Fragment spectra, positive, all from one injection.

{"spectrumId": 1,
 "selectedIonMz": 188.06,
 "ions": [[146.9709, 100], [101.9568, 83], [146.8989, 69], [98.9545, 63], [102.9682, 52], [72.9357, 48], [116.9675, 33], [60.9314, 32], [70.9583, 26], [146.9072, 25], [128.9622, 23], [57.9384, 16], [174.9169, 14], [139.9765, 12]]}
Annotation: Reads as inorganic or metal-containing ion. A better scan would help confirm this. (p = 0.78). It comes off at 1141 s.

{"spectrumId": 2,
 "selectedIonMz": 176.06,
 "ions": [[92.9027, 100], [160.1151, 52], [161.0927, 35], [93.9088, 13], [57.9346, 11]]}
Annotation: Reads as inorganic or metal-containing ion. A better scan would help confirm this. (p = 0.78). It comes off at 1143 s.

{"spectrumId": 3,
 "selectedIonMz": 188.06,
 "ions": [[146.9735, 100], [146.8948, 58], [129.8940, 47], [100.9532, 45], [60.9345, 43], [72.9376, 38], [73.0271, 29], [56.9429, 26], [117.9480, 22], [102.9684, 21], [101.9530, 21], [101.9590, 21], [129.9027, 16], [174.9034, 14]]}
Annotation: Reads as inorganic or metal-containing ion. (p = 0.80). It comes off at 1143 s.

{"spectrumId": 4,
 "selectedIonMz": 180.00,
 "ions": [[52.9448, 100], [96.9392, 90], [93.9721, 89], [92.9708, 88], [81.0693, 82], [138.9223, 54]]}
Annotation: Reads as inorganic or metal-containing ion. A better scan would help confirm this. (p = 0.78). It comes off at 1142 s.

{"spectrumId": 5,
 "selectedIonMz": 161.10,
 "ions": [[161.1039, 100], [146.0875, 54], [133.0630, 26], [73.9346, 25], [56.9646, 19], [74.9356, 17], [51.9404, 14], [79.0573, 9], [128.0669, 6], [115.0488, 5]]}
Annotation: Reads as inorganic or metal-containing ion. A better scan would help confirm this. (p = 0.78). It comes off at 1144 s.

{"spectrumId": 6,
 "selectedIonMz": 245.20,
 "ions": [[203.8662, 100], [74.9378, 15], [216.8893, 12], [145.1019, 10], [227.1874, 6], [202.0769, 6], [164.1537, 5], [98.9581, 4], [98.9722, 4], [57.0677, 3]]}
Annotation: Reads as inorganic or metal-containing ion. (p = 0.80). It comes off at 1143 s.

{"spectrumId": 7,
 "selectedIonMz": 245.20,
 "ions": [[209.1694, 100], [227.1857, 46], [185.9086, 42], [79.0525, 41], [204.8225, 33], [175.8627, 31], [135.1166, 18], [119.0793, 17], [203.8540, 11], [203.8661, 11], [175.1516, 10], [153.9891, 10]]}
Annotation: Reads as inorganic or metal-containing ion. A better scan would help confirm this. (p = 0.78). It comes off at 1140 s.

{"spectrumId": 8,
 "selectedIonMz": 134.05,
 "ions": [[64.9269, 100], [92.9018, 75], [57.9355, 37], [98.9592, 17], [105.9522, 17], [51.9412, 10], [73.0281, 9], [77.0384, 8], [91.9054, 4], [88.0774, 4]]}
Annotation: Reads as inorganic or metal-containing ion. (p = 0.80). It comes off at 1143 s.

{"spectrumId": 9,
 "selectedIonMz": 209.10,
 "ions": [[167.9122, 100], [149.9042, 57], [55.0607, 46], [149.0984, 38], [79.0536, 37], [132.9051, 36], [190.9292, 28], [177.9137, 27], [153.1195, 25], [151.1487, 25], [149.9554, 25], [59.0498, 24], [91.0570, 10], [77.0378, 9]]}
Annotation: Reads as inorganic or metal-containing ion. A better scan would help confirm this. (p = 0.78). It comes off at 1143 s.

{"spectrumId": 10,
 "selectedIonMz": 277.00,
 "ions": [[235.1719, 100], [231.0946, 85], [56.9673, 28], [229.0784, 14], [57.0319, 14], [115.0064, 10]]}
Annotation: Reads as inorganic or metal-containing ion. A better scan would help confirm this. (p = 0.78). It comes off at 1144 s.

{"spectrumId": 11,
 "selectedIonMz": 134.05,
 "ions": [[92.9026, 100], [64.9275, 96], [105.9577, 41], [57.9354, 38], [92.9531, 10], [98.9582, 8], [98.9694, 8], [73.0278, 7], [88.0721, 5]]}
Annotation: Reads as inorganic or metal-containing ion. (p = 0.80). It comes off at 1141 s.

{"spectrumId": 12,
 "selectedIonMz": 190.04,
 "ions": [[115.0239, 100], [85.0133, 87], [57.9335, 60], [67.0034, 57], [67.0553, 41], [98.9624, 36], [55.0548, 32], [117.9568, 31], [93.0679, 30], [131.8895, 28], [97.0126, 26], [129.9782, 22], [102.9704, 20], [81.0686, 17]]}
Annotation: Reads as inorganic or metal-containing ion. A better scan would help confirm this. (p = 0.78). It comes off at 1143 s.

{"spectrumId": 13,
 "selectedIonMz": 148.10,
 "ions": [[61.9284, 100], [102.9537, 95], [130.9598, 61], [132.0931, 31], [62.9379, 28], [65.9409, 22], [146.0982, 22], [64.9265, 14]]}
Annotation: Reads as inorganic or metal-containing ion. (p = 0.80). It comes off at 1144 s.

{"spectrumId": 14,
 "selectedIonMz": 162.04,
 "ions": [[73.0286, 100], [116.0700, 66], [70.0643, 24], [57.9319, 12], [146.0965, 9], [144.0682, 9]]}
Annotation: No formula scored well. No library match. It comes off at 1143 s.

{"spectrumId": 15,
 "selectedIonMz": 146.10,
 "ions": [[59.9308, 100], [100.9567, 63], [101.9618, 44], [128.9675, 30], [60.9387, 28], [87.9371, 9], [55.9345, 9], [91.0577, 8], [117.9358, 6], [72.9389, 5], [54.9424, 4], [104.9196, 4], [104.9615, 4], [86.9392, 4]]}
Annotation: Reads as inorganic or metal-containing ion. (p = 0.80). It comes off at 1142 s.

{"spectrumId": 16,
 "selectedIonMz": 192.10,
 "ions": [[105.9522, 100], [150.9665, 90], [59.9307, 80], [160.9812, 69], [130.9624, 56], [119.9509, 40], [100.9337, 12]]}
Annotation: Reads as inorganic or metal-containing ion. A better scan would help confirm this. (p = 0.78). It comes off at 1141 s.

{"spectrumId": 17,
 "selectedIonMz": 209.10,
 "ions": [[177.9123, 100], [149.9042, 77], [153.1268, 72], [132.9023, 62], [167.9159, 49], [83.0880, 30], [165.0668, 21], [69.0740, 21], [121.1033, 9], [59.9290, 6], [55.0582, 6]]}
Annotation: Reads as inorganic or metal-containing ion. A better scan would help confirm this. (p = 0.78). It comes off at 1140 s.

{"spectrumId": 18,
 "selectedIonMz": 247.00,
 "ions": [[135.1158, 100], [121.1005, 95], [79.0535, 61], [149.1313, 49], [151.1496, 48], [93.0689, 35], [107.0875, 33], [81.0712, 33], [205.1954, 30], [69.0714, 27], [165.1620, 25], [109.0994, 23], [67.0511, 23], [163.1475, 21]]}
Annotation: Reads as inorganic or metal-containing ion. A better scan would help confirm this. (p = 0.78). It comes off at 1140 s.

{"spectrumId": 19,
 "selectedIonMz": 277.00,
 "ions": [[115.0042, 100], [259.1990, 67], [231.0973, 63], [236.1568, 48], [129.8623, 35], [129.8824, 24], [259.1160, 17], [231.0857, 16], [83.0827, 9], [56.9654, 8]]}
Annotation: Reads as inorganic or metal-containing ion. A better scan would help confirm this. (p = 0.78). It comes off at 1142 s.

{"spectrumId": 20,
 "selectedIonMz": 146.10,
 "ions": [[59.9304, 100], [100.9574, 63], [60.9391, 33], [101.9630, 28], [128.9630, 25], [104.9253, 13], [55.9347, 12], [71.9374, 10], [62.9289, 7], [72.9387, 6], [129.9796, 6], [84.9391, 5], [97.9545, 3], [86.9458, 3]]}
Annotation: Reads as inorganic or metal-containing ion. (p = 0.80). It comes off at 1144 s.

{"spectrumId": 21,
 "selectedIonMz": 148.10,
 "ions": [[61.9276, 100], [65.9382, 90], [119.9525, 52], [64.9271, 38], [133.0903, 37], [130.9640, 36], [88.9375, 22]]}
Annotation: Reads as inorganic or metal-containing ion. A better scan would help confirm this. (p = 0.78). It comes off at 1141 s.

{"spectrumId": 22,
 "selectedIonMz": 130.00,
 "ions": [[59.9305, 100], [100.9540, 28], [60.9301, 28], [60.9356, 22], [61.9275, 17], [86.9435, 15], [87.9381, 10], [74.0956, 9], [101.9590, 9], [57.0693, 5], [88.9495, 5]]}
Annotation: Reads as inorganic or metal-containing ion. (p = 0.80). It comes off at 1142 s.

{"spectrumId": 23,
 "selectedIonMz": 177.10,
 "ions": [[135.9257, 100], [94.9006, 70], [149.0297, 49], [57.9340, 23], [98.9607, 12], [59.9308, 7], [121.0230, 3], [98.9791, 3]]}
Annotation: Reads as inorganic or metal-containing ion. A better scan would help confirm this. (p = 0.78). It comes off at 1144 s.

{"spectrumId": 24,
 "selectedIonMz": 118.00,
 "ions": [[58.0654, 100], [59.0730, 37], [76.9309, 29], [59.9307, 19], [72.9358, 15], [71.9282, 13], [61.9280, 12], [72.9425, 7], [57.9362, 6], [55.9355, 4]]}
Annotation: Reads as inorganic or metal-containing ion. A better scan would help confirm this. (p = 0.78). It comes off at 1144 s.

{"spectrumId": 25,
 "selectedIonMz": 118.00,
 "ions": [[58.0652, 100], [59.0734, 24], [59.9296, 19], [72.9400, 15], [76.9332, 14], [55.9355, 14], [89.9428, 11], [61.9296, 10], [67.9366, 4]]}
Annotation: Reads as inorganic or metal-containing ion. A better scan would help confirm this. (p = 0.78). It comes off at 1142 s.

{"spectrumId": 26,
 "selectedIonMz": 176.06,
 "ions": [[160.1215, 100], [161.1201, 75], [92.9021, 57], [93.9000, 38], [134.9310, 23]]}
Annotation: Reads as inorganic or metal-containing ion. A better scan would help confirm this. (p = 0.78). It comes off at 1141 s.

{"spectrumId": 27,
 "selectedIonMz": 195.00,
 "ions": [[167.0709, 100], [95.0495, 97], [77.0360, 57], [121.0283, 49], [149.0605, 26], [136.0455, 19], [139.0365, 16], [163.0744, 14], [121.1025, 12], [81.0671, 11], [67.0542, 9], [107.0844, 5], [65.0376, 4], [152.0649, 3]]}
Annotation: No formula scored well. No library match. It comes off at 1140 s.

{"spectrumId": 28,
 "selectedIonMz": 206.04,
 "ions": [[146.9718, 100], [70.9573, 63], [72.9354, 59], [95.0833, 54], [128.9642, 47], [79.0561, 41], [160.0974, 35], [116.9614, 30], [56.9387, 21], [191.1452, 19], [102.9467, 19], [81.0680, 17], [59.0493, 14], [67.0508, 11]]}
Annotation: Reads as inorganic or metal-containing ion. A better scan would help confirm this. (p = 0.78). It comes off at 1141 s.

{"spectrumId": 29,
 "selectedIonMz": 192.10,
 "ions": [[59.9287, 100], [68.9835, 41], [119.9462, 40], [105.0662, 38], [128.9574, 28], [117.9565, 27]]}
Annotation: Reads as inorganic or metal-containing ion. A better scan would help confirm this. (p = 0.78). It comes off at 1144 s.

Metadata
Organism: Mus musculus
Instrument: ABI Sciex 5600 TripleTOF
Study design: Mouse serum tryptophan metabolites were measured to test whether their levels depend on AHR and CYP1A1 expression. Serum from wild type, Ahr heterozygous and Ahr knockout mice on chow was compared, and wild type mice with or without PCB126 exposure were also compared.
Run details: material: serum; genotype: wild type; treatment: PCB126; chromatography: Reversed phase; ACQUITY UPLC BEH C18 (100 x 2.1mm,1.7um)
Dataset: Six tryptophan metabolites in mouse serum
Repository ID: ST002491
